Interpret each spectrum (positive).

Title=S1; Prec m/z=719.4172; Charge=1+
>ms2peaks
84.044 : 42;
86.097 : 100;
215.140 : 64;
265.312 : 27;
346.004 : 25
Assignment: Best ion formula, uncertain: C32H59N6O12+. This ion alone may not settle the call. Confidence 0.61. It comes off at 387 s. Collision energy 50.
Fragment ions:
- 215.140 C10H19N2O3+
- 86.097 C5H12N+
- 84.044 C4H6NO+

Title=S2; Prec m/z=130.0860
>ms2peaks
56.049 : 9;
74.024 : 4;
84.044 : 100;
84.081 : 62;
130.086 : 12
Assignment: Tentatively Pipecolic acid, O=C(O)C1CCCCN1 (C6H11NO2, [M+H]+). Likely class: Carboxylic acids and derivatives. Confidence 0.69. The spectrum may be mixed. It comes off at 386 s. Collision energy 50.
Fragment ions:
- 130.086 C6H12NO2+ (precursor)
- 84.081 C5H10N+ loss of CH2O2
- 84.044 C4H6NO+ loss of C2H6O
- 74.024 C2H4NO2+ loss of C4H8
- 56.049 C3H6N+ loss of C3H6O2
Chance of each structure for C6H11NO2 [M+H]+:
- Pipecolic acid, O=C(O)C1CCCCN1, p=0.69
- other, p=0.31

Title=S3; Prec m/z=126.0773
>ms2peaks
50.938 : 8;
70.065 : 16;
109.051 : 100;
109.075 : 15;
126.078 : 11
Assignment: C4H8N5+; most likely C4H7N5 as [M+H]+. No structure assigned. Likely class: Azoles. Confidence 0.86. It comes off at 391 s. Collision energy 50.
Fragment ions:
- 126.078 C4H8N5+ (precursor)
- 109.051 C4H5N4+ loss of NH3
Chance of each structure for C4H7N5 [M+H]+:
- 4-amino-1H-imidazole-5-carboximidamide, N=C(N)c1[nH]cnc1N, p=0.45
- other, p=0.55

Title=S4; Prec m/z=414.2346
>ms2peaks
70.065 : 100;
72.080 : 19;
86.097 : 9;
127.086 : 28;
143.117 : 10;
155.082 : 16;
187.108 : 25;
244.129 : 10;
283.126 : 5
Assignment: [M+H]+ of C18H31N5O6; a weak lead is CC(N)C(=O)NC(C(=O)NCC(=O)N1CCCC1C(=O)NC(C)C(=O)O)C(C)C or something close to it. Likely class: Polypeptides. Confidence 0.51. It comes off at 391 s. Collision energy 50.
Fragment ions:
- 244.129 C10H18N3O4+ loss of C8H14N2O2
- 187.108 C8H15N2O3+
- 155.082 C7H11N2O2+
- 143.117 C7H15N2O+
- 127.086 C6H11N2O+
- 86.097 C5H12N+
- 72.080 C4H10N+
- 70.065 C4H8N+
Chance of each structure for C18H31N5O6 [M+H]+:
- CC(N)C(=O)NC(C(=O)NCC(=O)N1CCCC1C(=O)NC(C)C(=O)O)C(C)C, p=0.39
- CC(NC(=O)C1CCCN1C(=O)CNC(=O)C(C)NC(=O)C(N)C(C)C)C(=O)O (in silico), p=0.03
- other, p=0.58

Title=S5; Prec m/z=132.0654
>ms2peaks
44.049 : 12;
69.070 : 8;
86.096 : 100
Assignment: The ion is C5H10NO3+. Much of the strong signal is not assigned to this ion. The spectrum may be mixed. It comes off at 391 s. Collision energy 50.

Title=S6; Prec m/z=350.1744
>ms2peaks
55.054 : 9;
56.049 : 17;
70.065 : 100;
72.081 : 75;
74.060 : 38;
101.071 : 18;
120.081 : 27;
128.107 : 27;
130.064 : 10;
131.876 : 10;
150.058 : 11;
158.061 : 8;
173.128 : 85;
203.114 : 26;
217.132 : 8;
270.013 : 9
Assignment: [M+H]+ of C14H27N3O5S; a weak lead is Thr-Val-Met, CSCCC(NC(=O)C(NC(=O)C(N)C(C)O)C(C)C)C(=O)O or something close to it. Likely class: Carboxylic acids and derivatives. Confidence 0.63. It comes off at 390 s. Collision energy 50.
Fragment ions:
- 173.128 C8H17N2O2+ loss of C6H11NO3S
- 150.058 C5H12NO2S+
- 130.064 C9H8N+
- 128.107 C7H14NO+
- 120.081 C8H10N+
- 101.071 C4H9N2O+
- 74.060 C3H8NO+
- 72.081 C4H10N+
- 70.065 C4H8N+
- 56.049 C3H6N+
- 55.054 C4H7+
Chance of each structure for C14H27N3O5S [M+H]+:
- Thr-Val-Met, CSCCC(NC(=O)C(NC(=O)C(N)C(C)O)C(C)C)C(=O)O, p=0.63
- Val-Thr-Met, CSCCC(NC(=O)C(NC(=O)C(N)C(C)C)C(C)O)C(=O)O, p=0.05
- other, p=0.32

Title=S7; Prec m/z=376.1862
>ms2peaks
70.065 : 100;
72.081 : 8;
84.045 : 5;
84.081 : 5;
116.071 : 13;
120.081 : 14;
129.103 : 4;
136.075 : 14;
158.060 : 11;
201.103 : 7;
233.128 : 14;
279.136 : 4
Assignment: [M+H]+ of C19H25N3O5; a weak lead is Pro-Tyr-Pro, O=C(NC(Cc1ccc(O)cc1)C(=O)N1CCCC1C(=O)O)C1CCCN1 or something close to it. Confidence 0.51. It comes off at 390 s. Collision energy 50.
Fragment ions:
- 233.128 C13H17N2O2+ loss of C6H9NO3
- 201.103 C12H13N2O+ loss of C7H13NO4
- 158.060 C10H8NO+
- 136.075 C8H10NO+
- 129.103 C6H13N2O+
- 120.081 C8H10N+
- 116.071 C5H10NO2+
- 84.081 C5H10N+
- 84.045 C4H6NO+
- 72.081 C4H10N+
- 70.065 C4H8N+
Chance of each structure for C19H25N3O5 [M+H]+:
- Pro-Tyr-Pro, O=C(NC(Cc1ccc(O)cc1)C(=O)N1CCCC1C(=O)O)C1CCCN1, p=0.24
- other, p=0.76

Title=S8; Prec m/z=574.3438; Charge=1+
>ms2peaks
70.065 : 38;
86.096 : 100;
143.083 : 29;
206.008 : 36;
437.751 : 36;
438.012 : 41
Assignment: Best ion formula, uncertain: C26H48N5O9+. This ion alone may not settle the call. Confidence 0.79. It comes off at 390 s. Collision energy 50.
Fragment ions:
- 86.096 C5H12N+
- 70.065 C4H8N+

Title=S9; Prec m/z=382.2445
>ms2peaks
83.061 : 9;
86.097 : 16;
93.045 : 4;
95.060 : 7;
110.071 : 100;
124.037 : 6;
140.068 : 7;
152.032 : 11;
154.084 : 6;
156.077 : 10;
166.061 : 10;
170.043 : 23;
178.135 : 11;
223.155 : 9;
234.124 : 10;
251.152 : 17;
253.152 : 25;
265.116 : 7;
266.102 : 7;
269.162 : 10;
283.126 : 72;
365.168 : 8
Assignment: Fragments with one fitting formula: 156.077 C6H10N3O2+, 110.071 C5H8N3+, 95.060 C5H7N2+, 86.097 C5H12N+, 83.061 C4H7N2+. No confident formula. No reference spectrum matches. The spectrum may be mixed. It comes off at 387 s. Collision energy 50.

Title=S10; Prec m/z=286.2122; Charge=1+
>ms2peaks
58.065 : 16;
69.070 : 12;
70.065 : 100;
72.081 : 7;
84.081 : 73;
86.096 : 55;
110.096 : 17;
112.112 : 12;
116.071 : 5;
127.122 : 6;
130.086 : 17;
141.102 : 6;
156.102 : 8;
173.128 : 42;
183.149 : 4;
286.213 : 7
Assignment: Best ion formula, uncertain: C14H28N3O3+. Likely class: Carboxylic acids and derivatives. Confidence 0.82. It comes off at 389 s. Collision energy 50.
Fragment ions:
- 286.213 C14H28N3O3+ (precursor)
- 183.149 C10H19N2O+ loss of C4H9NO2
- 173.128 C8H17N2O2+ loss of C6H11NO
- 156.102 C8H14NO2+ loss of C6H14N2O
- 141.102 C7H13N2O+ loss of C7H15NO2
- 130.086 C6H12NO2+ loss of C8H16N2O
- 127.122 C7H15N2+ loss of C7H13NO3
- 116.071 C5H10NO2+ loss of C9H18N2O
- 112.112 C7H14N+ loss of C7H14N2O3
- 110.096 C7H12N+ loss of C7H16N2O3
- 86.096 C5H12N+
- 84.081 C5H10N+
- 72.081 C4H10N+
- 70.065 C4H8N+
- 69.070 C5H9+
- 58.065 C3H8N+

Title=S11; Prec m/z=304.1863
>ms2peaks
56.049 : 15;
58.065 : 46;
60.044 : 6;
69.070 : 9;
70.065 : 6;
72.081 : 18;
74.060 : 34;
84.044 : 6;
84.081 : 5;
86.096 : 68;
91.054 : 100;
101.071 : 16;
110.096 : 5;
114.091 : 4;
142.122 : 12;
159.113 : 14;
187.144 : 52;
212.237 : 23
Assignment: [M+H]+ of C13H25N3O5; a weak lead is Thr-Ile-Ala, CCC(C)C(NC(=O)C(N)C(C)O)C(=O)NC(C)C(=O)O or something close to it. Confidence 0.61. It comes off at 391 s. Collision energy 50.
Fragment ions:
- 187.144 C9H19N2O2+ loss of C4H7NO3
- 159.113 C7H15N2O2+ loss of C6H11NO3
- 142.122 C8H16NO+ loss of C5H10N2O4
- 114.091 C6H12NO+ loss of C7H14N2O4
- 110.096 C7H12N+ loss of C6H14N2O5
- 101.071 C4H9N2O+
- 91.054 C7H7+
- 86.096 C5H12N+
- 84.081 C5H10N+
- 84.044 C4H6NO+
- 74.060 C3H8NO+
- 72.081 C4H10N+
- 70.065 C4H8N+
- 69.070 C5H9+
- 60.044 C2H6NO+
- 58.065 C3H8N+
- 56.049 C3H6N+
Chance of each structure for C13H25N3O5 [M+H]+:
- Thr-Ile-Ala, CCC(C)C(NC(=O)C(N)C(C)O)C(=O)NC(C)C(=O)O, p=0.61
- Thr-Leu-Ala, CC(C)CC(NC(=O)C(N)C(C)O)C(=O)NC(C)C(=O)O, p=0.04
- Thr-Ala-Ile, CCC(C)C(NC(=O)C(C)NC(=O)C(N)C(C)O)C(=O)O, p=0.03
- other, p=0.32

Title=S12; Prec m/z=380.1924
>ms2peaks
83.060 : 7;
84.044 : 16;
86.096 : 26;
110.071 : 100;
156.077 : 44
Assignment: Best ion formula, uncertain: C17H26N5O5+. Confidence 0.84. It comes off at 390 s. Collision energy 50.
Fragment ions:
- 156.077 C6H10N3O2+
- 110.071 C5H8N3+
- 86.096 C5H12N+
- 84.044 C4H6NO+
- 83.060 C4H7N2+

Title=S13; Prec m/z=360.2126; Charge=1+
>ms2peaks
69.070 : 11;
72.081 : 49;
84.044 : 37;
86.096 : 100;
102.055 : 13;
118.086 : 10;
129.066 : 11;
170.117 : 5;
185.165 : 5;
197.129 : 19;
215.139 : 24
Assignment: [M+H]+ of C16H29N3O6; a weak lead is Glu-Ile-Val, CCC(C)C(NC(=O)C(N)CCC(=O)O)C(=O)NC(C(=O)O)C(C)C or something close to it. Confidence 0.51. It comes off at 388 s. Collision energy 50.
Fragment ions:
- 215.139 C10H19N2O3+ loss of C6H11NO3
- 197.129 C10H17N2O2+ loss of C6H13NO4
- 185.165 C10H21N2O+ loss of C6H9NO5
- 170.117 C9H16NO2+ loss of C7H14N2O4
- 129.066 C5H9N2O2+
- 118.086 C5H12NO2+
- 102.055 C4H8NO2+
- 86.096 C5H12N+
- 84.044 C4H6NO+
- 72.081 C4H10N+
- 69.070 C5H9+
Chance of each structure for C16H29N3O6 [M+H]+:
- Glu-Ile-Val, CCC(C)C(NC(=O)C(N)CCC(=O)O)C(=O)NC(C(=O)O)C(C)C, p=0.34
- Glu-Leu-Val, CC(C)CC(NC(=O)C(N)CCC(=O)O)C(=O)NC(C(=O)O)C(C)C, p=0.09
- other, p=0.57

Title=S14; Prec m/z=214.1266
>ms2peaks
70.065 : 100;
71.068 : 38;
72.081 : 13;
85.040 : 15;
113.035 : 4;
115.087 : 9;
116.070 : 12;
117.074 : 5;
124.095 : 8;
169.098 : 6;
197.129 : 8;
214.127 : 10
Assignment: [M+H]+ of C10H16N2O3; a weak lead is Pro-Pro, O=C(O)C1CCCN1C(=O)C1CCCN1 or something close to it. Likely class: Carboxylic acids and derivatives. The selected precursor is its M+1 isotope peak. Confidence 0.53. It comes off at 389 s. Collision energy 50.

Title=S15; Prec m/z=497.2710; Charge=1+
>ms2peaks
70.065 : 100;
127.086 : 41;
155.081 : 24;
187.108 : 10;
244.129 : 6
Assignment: [M+H]+ of C22H36N6O7; a weak lead is CC(NC(=O)C1CCCN1C(=O)CNC(=O)C(NC(=O)C1CCCN1C(=O)CN)C(C)C)C(=O)O or something close to it. Likely class: Polypeptides. Confidence 0.55. It comes off at 387 s. Collision energy 50.
Fragment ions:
- 244.129 C10H18N3O4+
- 187.108 C8H15N2O3+
- 155.081 C7H11N2O2+
- 127.086 C6H11N2O+
- 70.065 C4H8N+
Chance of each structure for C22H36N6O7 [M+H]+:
- CC(NC(=O)C1CCCN1C(=O)CNC(=O)C(NC(=O)C1CCCN1C(=O)CN)C(C)C)C(=O)O, p=0.55
- other, p=0.45

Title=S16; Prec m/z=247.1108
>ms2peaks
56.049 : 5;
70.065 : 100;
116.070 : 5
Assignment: Likely Methionylproline, CSCCC(N)C(=O)N1CCCC1C(=O)O or a close isomer (C10H18N2O3S, [M+H]+). Likely class: Carboxylic acids and derivatives. Confidence 0.73. It comes off at 390 s. Collision energy 50.
Fragment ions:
- 116.070 C5H10NO2+ loss of C5H9NOS
- 70.065 C4H8N+ loss of C6H11NO3S
- 56.049 C3H6N+ loss of C7H13NO3S
Chance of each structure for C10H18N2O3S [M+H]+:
- Methionylproline, CSCCC(N)C(=O)N1CCCC1C(=O)O, p=0.73
- Prolyl-Methionine, CSCCC(NC(=O)C1CCCN1)C(=O)O, p=0.04
- other, p=0.23

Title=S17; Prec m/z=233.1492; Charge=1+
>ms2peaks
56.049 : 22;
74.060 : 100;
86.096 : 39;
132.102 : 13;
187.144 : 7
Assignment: C10H21N2O4+; most likely C10H20N2O4 as [M+H]+. No structure assigned. Likely class: Carboxylic acids and derivatives. Confidence 0.99. It comes off at 391 s. Collision energy 50.
Fragment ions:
- 187.144 C9H19N2O2+ loss of CH2O2
- 132.102 C6H14NO2+ loss of C4H7NO2
- 86.096 C5H12N+ loss of C5H9NO4
- 74.060 C3H8NO+ loss of C7H13NO3
- 56.049 C3H6N+ loss of C7H15NO4
Chance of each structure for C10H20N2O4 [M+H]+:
- Threonylleucine, CC(C)CC(NC(=O)C(N)C(C)O)C(=O)O, p=0.30
- Thr-Ile, CCC(C)C(NC(=O)C(N)C(C)O)C(=O)O, p=0.10
- other, p=0.60

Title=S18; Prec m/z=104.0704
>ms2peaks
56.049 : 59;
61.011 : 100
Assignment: C4H10NO2+; most likely C4H9NO2 as [M+H]+. No structure assigned. Much of the strong signal is not assigned to this ion. The spectrum may be mixed. It comes off at 386 s. Collision energy 50.

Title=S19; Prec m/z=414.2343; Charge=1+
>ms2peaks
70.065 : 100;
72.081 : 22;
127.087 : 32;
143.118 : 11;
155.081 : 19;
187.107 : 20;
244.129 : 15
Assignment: [M+H]+ of C18H31N5O6; a weak lead is CC(N)C(=O)NC(C(=O)NCC(=O)N1CCCC1C(=O)NC(C)C(=O)O)C(C)C or something close to it. Likely class: Polypeptides. Confidence 0.51. It comes off at 386 s. Collision energy 50.
Fragment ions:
- 244.129 C10H18N3O4+ loss of C8H14N2O2
- 187.107 C8H15N2O3+
- 155.081 C7H11N2O2+
- 143.118 C7H15N2O+
- 127.087 C6H11N2O+
- 72.081 C4H10N+
- 70.065 C4H8N+
Chance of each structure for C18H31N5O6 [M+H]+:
- CC(N)C(=O)NC(C(=O)NCC(=O)N1CCCC1C(=O)NC(C)C(=O)O)C(C)C, p=0.39
- CC(NC(=O)C1CCCN1C(=O)CNC(=O)C(C)NC(=O)C(N)C(C)C)C(=O)O (in silico), p=0.03
- other, p=0.58

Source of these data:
Organism: Escherichia coli
Instrument: Thermo Orbitrap Exploris 240
Sample metadata: treatment: untreated growth control; strain: clinical isolate; material: culture supernatant; time: 2 h
Dataset: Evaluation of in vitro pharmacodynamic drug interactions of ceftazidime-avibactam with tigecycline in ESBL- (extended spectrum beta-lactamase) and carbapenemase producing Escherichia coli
